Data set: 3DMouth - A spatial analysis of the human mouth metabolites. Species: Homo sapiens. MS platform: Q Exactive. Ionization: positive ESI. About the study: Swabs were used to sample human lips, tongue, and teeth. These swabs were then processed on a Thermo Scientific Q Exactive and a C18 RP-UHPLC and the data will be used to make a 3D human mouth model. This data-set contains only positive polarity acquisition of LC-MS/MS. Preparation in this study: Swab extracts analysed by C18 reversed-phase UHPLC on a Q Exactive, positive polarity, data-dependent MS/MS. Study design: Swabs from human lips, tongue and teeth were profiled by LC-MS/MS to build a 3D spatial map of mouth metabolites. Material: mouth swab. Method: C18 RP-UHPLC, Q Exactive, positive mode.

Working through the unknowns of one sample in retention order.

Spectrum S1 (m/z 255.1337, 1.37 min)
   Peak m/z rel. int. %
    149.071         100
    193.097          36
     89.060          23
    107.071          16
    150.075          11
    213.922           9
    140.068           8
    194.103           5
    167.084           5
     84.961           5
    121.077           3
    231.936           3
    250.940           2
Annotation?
Tentatively Cc1ccc(NC(=O)OCCOCCO)cc1N or a related isomer (C12H18N2O4, [M+H]+). Likely class: Benzene and substituted derivatives. Estimated probability 0.51.
Chance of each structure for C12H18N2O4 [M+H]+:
  39% Cc1ccc(NC(=O)OCCOCCO)cc1N
  21% Cc1ccc(N)cc1NC(=O)OCCOCCO
  15% Cc1c(N)cccc1NC(=O)OCCOCCO
  25% not listed
Assigned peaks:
  193.097 = C10H13N2O2+ (C2H6O2 lost)
  149.071 = C8H9N2O+
  107.071 = C4H11O3+
  89.060 = C4H9O2+

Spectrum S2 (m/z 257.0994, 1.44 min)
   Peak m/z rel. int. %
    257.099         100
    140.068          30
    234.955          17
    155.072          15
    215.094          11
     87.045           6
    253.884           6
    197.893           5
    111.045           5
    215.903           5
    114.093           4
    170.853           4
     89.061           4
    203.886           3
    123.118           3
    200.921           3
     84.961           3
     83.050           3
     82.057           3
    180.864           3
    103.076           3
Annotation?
The ion is C10H18NaO6+. Another ion of the same compound would help confirm this.

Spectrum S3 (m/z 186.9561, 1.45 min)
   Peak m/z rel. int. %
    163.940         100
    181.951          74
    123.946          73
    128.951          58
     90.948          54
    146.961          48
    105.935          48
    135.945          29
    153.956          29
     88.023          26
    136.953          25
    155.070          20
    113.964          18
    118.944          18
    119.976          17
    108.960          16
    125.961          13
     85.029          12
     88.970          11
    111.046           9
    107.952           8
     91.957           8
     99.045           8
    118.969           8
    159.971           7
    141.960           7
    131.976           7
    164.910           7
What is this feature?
Likely inorganic or metal-containing ion. Estimated probability 0.80.

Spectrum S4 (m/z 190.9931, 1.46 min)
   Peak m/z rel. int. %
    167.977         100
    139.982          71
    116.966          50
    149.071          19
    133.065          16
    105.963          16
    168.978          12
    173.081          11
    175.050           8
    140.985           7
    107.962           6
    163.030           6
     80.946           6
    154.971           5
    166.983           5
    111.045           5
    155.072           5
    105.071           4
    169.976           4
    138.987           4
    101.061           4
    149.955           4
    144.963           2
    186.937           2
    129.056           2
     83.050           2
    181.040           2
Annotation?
Likely inorganic or metal-containing ion. Estimated probability 0.80.

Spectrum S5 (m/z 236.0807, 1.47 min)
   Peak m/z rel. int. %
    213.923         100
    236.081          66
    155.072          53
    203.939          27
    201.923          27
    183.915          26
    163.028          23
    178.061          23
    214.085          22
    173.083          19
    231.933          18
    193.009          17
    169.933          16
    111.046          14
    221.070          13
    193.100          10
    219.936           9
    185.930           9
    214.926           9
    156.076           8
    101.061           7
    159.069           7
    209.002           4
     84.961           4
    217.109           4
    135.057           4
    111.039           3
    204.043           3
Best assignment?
By mass alone: 111.046 C6H7O2+, 101.061 C5H9O2+. No formula scored well. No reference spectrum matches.

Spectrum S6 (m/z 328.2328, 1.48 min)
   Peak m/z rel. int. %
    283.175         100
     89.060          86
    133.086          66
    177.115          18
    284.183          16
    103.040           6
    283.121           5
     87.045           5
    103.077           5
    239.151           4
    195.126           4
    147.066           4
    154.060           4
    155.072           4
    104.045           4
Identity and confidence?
[M+NH4]+ of C14H30O7; best candidate, uncertain: CCOCCOCCOCCOCCOCCOCCO. Likely class: Organooxygen compounds. Estimated probability 0.62.
Chance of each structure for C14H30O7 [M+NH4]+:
  62% CCOCCOCCOCCOCCOCCOCCO
  38% not listed
Assigned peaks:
  283.175 = C12H27O7+ (C2H7N lost)
  239.151 = C10H23O6+ (C4H11NO lost)
  103.040 = C4H7O3+
  89.060 = C4H9O2+
  87.045 = C4H7O2+

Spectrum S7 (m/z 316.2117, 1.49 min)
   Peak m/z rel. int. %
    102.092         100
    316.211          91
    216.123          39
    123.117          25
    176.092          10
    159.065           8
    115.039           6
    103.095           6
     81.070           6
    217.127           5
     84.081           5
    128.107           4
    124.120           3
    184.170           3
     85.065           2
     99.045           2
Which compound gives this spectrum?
[M+H]+ of C16H29NO5; best candidate, uncertain: COC(=O)CCC(=O)OCCN1C(C)(C)CC(O)CC1(C)C. Likely class: Fatty Acyls. Estimated probability 0.62.
Chance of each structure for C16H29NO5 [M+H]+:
  62% COC(=O)CCC(=O)OCCN1C(C)(C)CC(O)CC1(C)C
  7% C=C(CC(=O)OC)OOCCN1C(C)(C)CC(O)CC1(C)C
  5% COC(=O)CCC(=O)OCCN1C(C)(C)CCC(O)C1(C)C
  26% not listed
Assigned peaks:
  316.211 = precursor
  216.123 = C10H18NO4+
  176.092 = C7H14NO4+
  159.065 = C7H11O4+
  128.107 = C7H14NO+
  123.117 = C9H15+
  115.039 = C5H7O3+
  102.092 = C5H12NO+
  84.081 = C5H10N+
  81.070 = C6H9+

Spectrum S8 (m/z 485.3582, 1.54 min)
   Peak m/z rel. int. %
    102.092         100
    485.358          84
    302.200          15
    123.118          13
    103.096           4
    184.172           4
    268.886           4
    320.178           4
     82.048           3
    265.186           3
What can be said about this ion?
C26H49N2O6+; most likely C26H48N2O6 as [M+H]+. No structure assigned. A better scan would help confirm this. Estimated probability 0.91.
Chance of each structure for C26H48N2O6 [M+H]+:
  40% CC1(C)CC(OC(=O)CCC(=O)OC2CC(C)(C)N(CCO)C(C)(C)C2)CC(C)(C)N1CCO
  15% CC(O)N1C(C)(C)CC(OC(=O)CCC(=O)OC2CC(C)(C)N(C(C)O)C(C)(C)C2)CC1(C)C
  12% CCON1C(C)(C)CC(OC(=O)CCC(=O)OC2CC(C)(C)N(OCC)C(C)(C)C2)CC1(C)C
  4% CC1(C)CC(C(CC(=O)O)(C(=O)O)C2CC(C)(C)N(CCO)C(C)(C)C2)CC(C)(C)N1CCO
  29% not listed
Assigned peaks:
  485.358 = precursor
  123.118 = C9H15+
  102.092 = C5H12NO+

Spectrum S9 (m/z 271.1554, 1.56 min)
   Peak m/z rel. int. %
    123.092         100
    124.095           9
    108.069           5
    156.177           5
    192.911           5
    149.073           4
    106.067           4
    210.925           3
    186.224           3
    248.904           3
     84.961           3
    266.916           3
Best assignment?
Best ion formula, uncertain: C15H19N4O+. Estimated probability 0.54.
Chance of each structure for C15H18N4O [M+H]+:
  23% 1,3-bis(5-amino-2-methylphenyl)urea, Cc1ccc(N)cc1NC(=O)Nc1cc(N)ccc1C
  7% 1,3-bis(3-amino-4-methylphenyl)urea, Cc1ccc(NC(=O)Nc2ccc(C)c(N)c2)cc1N
  70% not listed
Assigned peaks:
  123.092 = C7H11N2+

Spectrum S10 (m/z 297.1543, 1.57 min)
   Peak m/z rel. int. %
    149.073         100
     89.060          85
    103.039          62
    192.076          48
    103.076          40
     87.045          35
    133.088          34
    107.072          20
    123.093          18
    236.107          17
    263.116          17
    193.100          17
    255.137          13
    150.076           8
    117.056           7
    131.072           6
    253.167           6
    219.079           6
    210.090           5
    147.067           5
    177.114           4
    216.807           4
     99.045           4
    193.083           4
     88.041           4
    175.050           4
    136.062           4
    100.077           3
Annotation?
C12H25O8+; most likely C12H24O8 as [M+H]+. No structure assigned.

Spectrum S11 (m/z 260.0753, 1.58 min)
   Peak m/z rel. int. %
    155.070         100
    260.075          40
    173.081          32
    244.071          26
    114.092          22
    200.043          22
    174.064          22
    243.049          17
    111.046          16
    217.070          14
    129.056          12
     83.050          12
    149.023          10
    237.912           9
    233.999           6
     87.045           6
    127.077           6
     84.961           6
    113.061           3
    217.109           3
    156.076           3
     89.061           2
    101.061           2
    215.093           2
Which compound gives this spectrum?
Best ion formula, uncertain: C9H11N5NaO3+. A better scan would help confirm this. Estimated probability 0.73.
Assigned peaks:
  260.075 = precursor
  243.049 = C9H8N4NaO3+ (NH3 lost)
  217.070 = C8H10N4NaO2+ (HNCO lost)
  200.043 = C8H7N3NaO2+ (CH4N2O lost)
  173.081 = C7H10N4Na+ (C2HNO3 lost)
  129.056 = C6H9O3+
  111.046 = C6H7O2+
  87.045 = C4H7O2+
  83.050 = C5H7O+

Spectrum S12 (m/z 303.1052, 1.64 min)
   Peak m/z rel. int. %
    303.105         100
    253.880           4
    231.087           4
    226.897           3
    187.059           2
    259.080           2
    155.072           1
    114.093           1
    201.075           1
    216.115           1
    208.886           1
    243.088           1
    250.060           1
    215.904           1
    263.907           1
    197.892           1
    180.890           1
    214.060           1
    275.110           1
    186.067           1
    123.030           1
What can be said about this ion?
Best ion formula, uncertain: C11H20NaO8+.

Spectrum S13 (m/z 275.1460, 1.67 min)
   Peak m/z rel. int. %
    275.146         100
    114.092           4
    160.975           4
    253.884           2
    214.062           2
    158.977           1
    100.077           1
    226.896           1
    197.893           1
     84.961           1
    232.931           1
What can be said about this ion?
The ion is C11H24NaO6+. Another ion of the same compound would help confirm this.

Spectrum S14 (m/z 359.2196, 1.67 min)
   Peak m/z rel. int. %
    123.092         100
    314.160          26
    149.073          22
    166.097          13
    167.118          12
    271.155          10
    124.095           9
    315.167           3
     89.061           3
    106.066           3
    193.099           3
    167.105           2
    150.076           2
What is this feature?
Best ion formula, uncertain: C18H27N6O2+. Estimated probability 0.65.
Assigned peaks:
  314.160 = C16H20N5O2+ (C2H7N lost)
  271.155 = C15H19N4O+ (C3H8N2O lost)
  167.118 = C9H15N2O+
  166.097 = C8H12N3O+
  123.092 = C7H11N2+

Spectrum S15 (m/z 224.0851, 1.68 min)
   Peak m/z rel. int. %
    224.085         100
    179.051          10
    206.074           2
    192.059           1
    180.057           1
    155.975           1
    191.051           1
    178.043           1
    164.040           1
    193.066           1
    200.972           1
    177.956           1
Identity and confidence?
Reads as calcium adduct ion (CaC8H21O2Cl+). Estimated probability 0.52.

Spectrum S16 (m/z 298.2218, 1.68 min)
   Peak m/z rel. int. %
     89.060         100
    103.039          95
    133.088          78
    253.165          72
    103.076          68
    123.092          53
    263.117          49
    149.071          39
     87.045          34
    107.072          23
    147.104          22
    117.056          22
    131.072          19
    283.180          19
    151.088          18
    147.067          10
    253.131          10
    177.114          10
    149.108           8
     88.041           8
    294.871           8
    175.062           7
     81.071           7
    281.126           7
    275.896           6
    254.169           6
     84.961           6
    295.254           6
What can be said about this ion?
Best ion formula, uncertain: C13H32NO6+. A better scan would help confirm this. Estimated probability 0.75.
Assigned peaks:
  253.165 = C11H25O6+ (C2H7N lost)
  131.072 = C6H11O3+
  107.072 = C4H11O3+
  103.076 = C5H11O2+
  103.039 = C4H7O3+
  89.060 = C4H9O2+
  87.045 = C4H7O2+
  81.071 = C6H9+

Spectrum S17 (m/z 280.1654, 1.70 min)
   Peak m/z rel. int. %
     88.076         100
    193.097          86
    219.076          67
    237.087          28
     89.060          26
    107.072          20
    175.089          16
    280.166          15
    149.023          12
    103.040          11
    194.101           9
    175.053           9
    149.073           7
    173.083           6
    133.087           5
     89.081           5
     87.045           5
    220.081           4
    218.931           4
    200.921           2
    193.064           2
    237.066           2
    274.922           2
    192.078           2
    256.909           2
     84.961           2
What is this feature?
Best ion formula, uncertain: C14H22N3O3+. Estimated probability 0.52.
Assigned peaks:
  280.166 = precursor
  193.097 = C10H13N2O2+ (C4H9NO lost)
  149.073 = C8H9N2O+
  149.023 = C8H5O3+
  107.072 = C4H11O3+
  103.040 = C4H7O3+
  88.076 = C4H10NO+
  87.045 = C4H7O2+

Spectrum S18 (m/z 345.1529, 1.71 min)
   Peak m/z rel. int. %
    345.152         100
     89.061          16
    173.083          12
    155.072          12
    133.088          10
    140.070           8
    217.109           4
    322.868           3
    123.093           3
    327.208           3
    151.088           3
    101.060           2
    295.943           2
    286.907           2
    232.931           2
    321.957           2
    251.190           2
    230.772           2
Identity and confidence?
Possibly a dimer of the ion at 173.083. By mass alone: 123.093 C7H11N2+, 89.061 C4H9O2+. No formula scored well. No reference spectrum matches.

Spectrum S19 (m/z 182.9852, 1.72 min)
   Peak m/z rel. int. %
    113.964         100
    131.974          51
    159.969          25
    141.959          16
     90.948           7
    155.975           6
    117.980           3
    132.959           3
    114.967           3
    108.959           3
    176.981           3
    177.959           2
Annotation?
Likely inorganic or metal-containing ion. Estimated probability 0.80.
